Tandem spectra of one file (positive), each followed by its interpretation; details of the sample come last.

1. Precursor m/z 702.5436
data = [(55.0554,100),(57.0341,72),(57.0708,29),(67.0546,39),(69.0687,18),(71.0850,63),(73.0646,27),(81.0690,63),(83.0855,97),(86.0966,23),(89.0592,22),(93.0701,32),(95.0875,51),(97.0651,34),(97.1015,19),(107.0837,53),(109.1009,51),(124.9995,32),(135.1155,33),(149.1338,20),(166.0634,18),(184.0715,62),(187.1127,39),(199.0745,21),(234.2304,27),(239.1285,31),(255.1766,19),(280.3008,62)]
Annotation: Ion C39H77NO7P+, likely [M+H]+ of C39H76NO7P; structure open. Class: Glycerophospholipids. Observed at 4.4 min.
Annotated peaks: 280.3008: C19H38N+; 239.1285: C13H19O4+; 199.0745: C13H11O2+; 187.1127: C13H15O+; 166.0634: C5H13NO3P+; 124.9995: C2H6O4P+; 109.1009: C8H13+; 97.1015: C7H13+; 97.0651: C6H9O+; 93.0701: C7H9+; 86.0966: C5H12N+; 83.0855: C6H11+; 81.0690: C6H9+; 73.0646: C4H9O+; 71.0850: C5H11+; 67.0546: C5H7+; 57.0708: C4H9+; 57.0341: C3H5O+

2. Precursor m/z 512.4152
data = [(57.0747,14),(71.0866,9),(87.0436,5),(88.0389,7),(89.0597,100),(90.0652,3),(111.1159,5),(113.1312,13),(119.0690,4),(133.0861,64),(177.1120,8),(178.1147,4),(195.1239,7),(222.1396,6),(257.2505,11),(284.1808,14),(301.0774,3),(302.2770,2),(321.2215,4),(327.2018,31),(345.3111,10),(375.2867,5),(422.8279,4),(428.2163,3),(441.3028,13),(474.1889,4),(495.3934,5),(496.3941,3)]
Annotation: Ion C26H58NO8+, likely [M+NH4]+ of C26H54O8; structure open. Class: Organooxygen compounds. Observed at 4.4 min.
Chance of each structure for C26H54O8 [M+NH4]+: Dodecylheptaglycol, CCCCCCCCCCCCOCCOCCOCCOCCOCCOCCOCCO 0.30; CCCCCCCCCCC(C)OCCOCCOCCOCCOCCOCCOCCO (in silico) 0.05; something else 0.65
Annotated peaks: 327.2018: C14H31O8+; 177.1120: C8H17O4+; 133.0861: C6H13O3+; 111.1159: C8H15+; 89.0597: C4H9O2+; 87.0436: C4H7O2+

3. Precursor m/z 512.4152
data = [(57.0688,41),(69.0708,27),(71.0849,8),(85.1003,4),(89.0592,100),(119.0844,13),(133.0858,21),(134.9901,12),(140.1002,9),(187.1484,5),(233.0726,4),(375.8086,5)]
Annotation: Ion C26H58NO8+, likely [M+NH4]+ of C26H54O8; structure open. A better scan would help confirm this. Observed at 4.4 min.
Chance of each structure for C26H54O8 [M+NH4]+: Dodecylheptaglycol, CCCCCCCCCCCCOCCOCCOCCOCCOCCOCCOCCO 0.45; CCCCCCOCCOCCOCCOCCOCCOCCOCCOCCCCCC 0.03; something else 0.52
Annotated peaks: 187.1484: C14H19+; 133.0858: C6H13O3+; 89.0592: C4H9O2+; 71.0849: C5H11+; 69.0708: C5H9+

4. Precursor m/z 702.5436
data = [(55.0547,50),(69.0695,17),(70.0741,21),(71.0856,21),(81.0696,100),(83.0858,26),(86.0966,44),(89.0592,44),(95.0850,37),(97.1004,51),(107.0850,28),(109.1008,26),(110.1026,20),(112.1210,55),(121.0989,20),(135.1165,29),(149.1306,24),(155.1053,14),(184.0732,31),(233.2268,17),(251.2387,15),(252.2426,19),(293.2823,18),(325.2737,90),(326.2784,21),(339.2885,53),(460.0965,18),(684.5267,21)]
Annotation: Tentatively the lipid PE O-34:2 (C39H76NO7P, [M+H]+). Observed at 4.4 min.
Annotated peaks: 339.2885: C21H39O3+; 325.2737: C20H37O3+; 293.2823: C20H37O+; 233.2268: C17H29+; 184.0732: C5H15NO4P+; 135.1165: C10H15+; 109.1008: C8H13+; 107.0850: C8H11+; 97.1004: C7H13+; 95.0850: C7H11+; 86.0966: C5H12N+; 83.0858: C6H11+; 81.0696: C6H9+; 71.0856: C5H11+; 69.0695: C5H9+; 55.0547: C4H7+

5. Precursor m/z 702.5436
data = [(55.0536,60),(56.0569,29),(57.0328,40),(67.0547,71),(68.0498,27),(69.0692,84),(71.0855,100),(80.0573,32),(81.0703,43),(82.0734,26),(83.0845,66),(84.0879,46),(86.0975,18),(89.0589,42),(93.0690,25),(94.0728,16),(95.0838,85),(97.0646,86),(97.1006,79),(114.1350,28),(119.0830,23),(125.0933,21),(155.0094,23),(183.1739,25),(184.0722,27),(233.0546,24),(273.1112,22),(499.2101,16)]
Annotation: Best ion formula, uncertain: C39H77NO7P+. Class: Glycerophospholipids. Observed at 4.4 min.
Annotated peaks: 273.1112: C16H17O4+; 184.0722: C5H15NO4P+; 183.1739: C12H23O+; 155.0094: C3H8O5P+; 97.1006: C7H13+; 97.0646: C6H9O+; 93.0690: C7H9+; 83.0845: C6H11+; 81.0703: C6H9+; 71.0855: C5H11+; 69.0692: C5H9+; 67.0547: C5H7+; 57.0328: C3H5O+; 55.0536: C4H7+

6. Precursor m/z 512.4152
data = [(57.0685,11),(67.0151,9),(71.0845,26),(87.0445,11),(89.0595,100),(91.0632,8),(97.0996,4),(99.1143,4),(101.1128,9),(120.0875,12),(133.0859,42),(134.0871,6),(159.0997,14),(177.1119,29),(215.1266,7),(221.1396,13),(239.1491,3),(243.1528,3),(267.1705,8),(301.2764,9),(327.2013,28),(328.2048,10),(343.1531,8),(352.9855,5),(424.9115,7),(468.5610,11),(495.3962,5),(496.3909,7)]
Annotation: Ion C26H58NO8+, likely [M+NH4]+ of C26H54O8; structure open. Observed at 4.5 min.
Chance of each structure for C26H54O8 [M+NH4]+: Dodecylheptaglycol, CCCCCCCCCCCCOCCOCCOCCOCCOCCOCCOCCO 0.38; something else 0.62
Annotated peaks: 327.2013: C14H31O8+; 215.1266: C11H19O4+; 177.1119: C8H17O4+; 133.0859: C6H13O3+; 89.0595: C4H9O2+; 87.0445: C4H7O2+; 71.0845: C5H11+

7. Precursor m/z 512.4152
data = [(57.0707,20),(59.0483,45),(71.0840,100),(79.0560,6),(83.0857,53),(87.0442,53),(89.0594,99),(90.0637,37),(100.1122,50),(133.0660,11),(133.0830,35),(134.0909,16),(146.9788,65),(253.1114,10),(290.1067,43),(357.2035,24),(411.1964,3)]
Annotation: Best ion formula, uncertain: C26H58NO8+. Observed at 4.5 min.

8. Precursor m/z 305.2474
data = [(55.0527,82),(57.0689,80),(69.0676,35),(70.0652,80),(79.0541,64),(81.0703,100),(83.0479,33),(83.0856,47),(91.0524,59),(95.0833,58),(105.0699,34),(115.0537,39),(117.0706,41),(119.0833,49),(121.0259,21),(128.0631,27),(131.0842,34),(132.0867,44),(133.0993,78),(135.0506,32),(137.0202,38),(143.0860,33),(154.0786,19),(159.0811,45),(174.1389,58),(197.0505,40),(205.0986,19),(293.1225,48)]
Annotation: Fragments with one fitting formula: 117.0706 C9H9+, 105.0699 C8H9+, 83.0856 C6H11+, 81.0703 C6H9+, 79.0541 C6H7+, 70.0652 C4H8N+. Observed at 4.5 min.

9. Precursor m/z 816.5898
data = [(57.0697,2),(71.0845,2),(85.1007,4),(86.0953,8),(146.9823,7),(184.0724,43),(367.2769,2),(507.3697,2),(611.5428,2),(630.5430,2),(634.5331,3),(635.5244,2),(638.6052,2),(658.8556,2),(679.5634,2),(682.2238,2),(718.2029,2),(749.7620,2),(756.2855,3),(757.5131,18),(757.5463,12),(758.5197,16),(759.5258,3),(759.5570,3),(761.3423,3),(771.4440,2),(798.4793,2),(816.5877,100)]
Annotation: Best ion formula, uncertain: C46H84NNaO7P+. Observed at 4.5 min.
Annotated peaks: 816.5877: C46H84NNaO7P+ precursor; 758.5197: C43H76NaO7P+•; 757.5463: C44H79NaO6P+; 757.5131: C43H75NaO7P+; 146.9823: C2H5NaO4P+; 85.1007: C6H13+; 57.0697: C4H9+

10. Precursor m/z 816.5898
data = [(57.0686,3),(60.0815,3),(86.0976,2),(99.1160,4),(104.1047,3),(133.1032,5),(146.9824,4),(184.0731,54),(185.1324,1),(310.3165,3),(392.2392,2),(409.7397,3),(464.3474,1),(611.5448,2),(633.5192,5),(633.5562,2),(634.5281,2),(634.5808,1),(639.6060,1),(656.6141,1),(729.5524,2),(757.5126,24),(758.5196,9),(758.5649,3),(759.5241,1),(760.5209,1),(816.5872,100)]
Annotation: Best ion formula, uncertain: C46H84NNaO7P+. Class: Glycerophospholipids. Observed at 4.5 min.
Annotated peaks: 816.5872: C46H84NNaO7P+ precursor; 758.5196: C43H76NaO7P+•; 757.5126: C43H75NaO7P+; 729.5524: C43H79NaO5P+; 146.9824: C2H5NaO4P+; 99.1160: C7H15+; 60.0815: C3H10N+

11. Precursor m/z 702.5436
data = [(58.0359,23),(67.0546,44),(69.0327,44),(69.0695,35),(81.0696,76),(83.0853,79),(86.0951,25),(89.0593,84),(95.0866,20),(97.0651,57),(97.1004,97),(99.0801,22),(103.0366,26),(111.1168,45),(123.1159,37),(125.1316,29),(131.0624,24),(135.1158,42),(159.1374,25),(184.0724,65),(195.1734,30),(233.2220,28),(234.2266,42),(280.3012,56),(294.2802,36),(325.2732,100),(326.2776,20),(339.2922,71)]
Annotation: Best ion formula, uncertain: C39H77NO7P+. Class: Glycerophospholipids. Observed at 4.5 min.
Annotated peaks: 339.2922: C24H37N+•; 325.2732: C20H37O3+; 294.2802: C19H36NO+; 280.3012: C19H38N+; 195.1734: C13H23O+; 184.0724: C5H15NO4P+; 159.1374: C9H19O2+; 135.1158: C10H15+; 125.1316: C9H17+; 123.1159: C9H15+; 111.1168: C8H15+; 99.0801: C6H11O+; 97.1004: C7H13+; 97.0651: C6H9O+; 83.0853: C6H11+; 81.0696: C6H9+; 69.0695: C5H9+; 69.0327: C4H5O+; 67.0546: C5H7+

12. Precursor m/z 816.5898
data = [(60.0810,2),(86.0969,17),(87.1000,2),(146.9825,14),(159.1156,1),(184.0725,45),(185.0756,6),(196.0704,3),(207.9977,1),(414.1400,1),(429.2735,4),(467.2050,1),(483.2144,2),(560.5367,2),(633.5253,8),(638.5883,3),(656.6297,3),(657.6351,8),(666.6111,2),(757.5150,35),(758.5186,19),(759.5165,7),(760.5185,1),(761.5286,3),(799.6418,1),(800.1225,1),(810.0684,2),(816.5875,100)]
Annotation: Best ion formula, uncertain: C46H84NNaO7P+. Observed at 4.6 min.
Annotated peaks: 816.5875: C46H84NNaO7P+ precursor; 758.5186: C43H76NaO7P+•; 757.5150: C43H75NaO7P+; 638.5883: C43H76NO2+; 633.5253: C43H69O3+; 429.2735: C21H43NaO5P+; 146.9825: C2H5NaO4P+; 86.0969: C5H12N+; 60.0810: C3H10N+

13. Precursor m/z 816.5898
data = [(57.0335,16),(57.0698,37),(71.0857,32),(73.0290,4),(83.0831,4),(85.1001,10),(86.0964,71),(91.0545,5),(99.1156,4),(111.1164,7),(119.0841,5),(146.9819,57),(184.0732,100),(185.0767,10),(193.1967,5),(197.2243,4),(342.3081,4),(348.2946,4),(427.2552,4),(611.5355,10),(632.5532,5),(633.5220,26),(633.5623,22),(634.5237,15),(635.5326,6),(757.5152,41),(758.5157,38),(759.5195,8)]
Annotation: Best ion formula, uncertain: C46H84NNaO7P+. Observed at 4.6 min.
Annotated peaks: 757.5152: C43H75NaO7P+; 633.5623: C44H73O2+; 611.5355: C39H72NaO3+; 146.9819: C2H5NaO4P+; 111.1164: C8H15+; 91.0545: C7H7+; 86.0964: C5H12N+; 71.0857: C5H11+; 57.0698: C4H9+; 57.0335: C3H5O+

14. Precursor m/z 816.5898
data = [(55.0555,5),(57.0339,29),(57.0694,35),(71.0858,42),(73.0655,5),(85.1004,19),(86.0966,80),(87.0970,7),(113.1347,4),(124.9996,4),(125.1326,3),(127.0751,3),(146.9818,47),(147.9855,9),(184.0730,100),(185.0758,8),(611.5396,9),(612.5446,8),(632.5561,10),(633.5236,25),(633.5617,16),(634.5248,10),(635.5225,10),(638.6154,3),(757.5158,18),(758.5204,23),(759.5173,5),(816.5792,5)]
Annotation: Best ion formula, uncertain: C46H84NNaO7P+. A better scan would help confirm this. Observed at 4.6 min.
Annotated peaks: 816.5792: C46H84NNaO7P+ precursor; 758.5204: C43H76NaO7P+•; 757.5158: C43H75NaO7P+; 633.5617: C44H73O2+; 146.9818: C2H5NaO4P+; 86.0966: C5H12N+; 85.1004: C6H13+; 73.0655: C4H9O+; 71.0858: C5H11+; 57.0694: C4H9+; 57.0339: C3H5O+

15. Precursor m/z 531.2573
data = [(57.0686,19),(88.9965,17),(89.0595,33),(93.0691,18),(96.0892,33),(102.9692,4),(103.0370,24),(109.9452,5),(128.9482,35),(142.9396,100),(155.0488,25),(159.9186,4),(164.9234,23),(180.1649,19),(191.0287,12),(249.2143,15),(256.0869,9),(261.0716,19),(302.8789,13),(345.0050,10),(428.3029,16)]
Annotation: Best ion formula, uncertain: C27H40NaO9+. A better scan would help confirm this. Much of the strong signal is not assigned to this ion. Observed at 4.6 min.

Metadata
Source: Tunicata
Acquired on: 6545 Q-TOF LC/MS
Study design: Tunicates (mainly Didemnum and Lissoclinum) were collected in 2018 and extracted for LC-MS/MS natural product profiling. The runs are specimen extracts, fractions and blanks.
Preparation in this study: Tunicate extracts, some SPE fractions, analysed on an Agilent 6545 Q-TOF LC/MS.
Sample metadata: method: Agilent 6545 Q-TOF LC/MS; material: tunicate
Data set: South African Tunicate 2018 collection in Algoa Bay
Tags: tunicate, Didemnum, lissoclinum, Proteobacteria, Natural Product, South African
